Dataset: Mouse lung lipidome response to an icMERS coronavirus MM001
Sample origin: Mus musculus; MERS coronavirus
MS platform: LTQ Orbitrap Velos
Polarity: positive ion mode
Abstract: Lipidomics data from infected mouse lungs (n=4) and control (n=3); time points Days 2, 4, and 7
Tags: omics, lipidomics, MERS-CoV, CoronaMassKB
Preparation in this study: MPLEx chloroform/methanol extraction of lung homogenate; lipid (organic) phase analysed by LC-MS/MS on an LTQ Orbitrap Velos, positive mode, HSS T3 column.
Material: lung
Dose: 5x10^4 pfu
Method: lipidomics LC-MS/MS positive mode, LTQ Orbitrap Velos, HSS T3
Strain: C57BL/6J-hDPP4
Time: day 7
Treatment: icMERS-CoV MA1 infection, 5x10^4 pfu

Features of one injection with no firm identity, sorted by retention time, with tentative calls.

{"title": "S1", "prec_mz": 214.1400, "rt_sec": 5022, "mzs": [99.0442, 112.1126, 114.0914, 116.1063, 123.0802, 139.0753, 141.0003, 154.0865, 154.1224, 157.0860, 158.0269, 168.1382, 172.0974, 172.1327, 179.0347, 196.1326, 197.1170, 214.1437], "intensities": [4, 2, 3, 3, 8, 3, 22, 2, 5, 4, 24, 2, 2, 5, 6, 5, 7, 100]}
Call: No confident match or formula.

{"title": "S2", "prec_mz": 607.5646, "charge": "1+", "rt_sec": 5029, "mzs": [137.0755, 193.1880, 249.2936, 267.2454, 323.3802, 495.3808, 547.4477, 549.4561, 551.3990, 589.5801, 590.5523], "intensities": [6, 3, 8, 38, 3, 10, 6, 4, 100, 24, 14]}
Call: The ion is C39H75O4+. This scan alone may not settle the call.

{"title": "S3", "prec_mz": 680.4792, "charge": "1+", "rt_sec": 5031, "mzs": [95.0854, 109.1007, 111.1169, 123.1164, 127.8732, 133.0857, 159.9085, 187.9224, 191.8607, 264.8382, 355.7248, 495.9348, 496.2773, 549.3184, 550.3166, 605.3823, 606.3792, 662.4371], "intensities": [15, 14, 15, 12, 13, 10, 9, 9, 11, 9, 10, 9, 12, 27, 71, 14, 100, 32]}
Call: Low-mass fragments fit 123.1164 C9H15+, 111.1169 C8H15+, 109.1007 C8H13+, 95.0854 C7H11+.
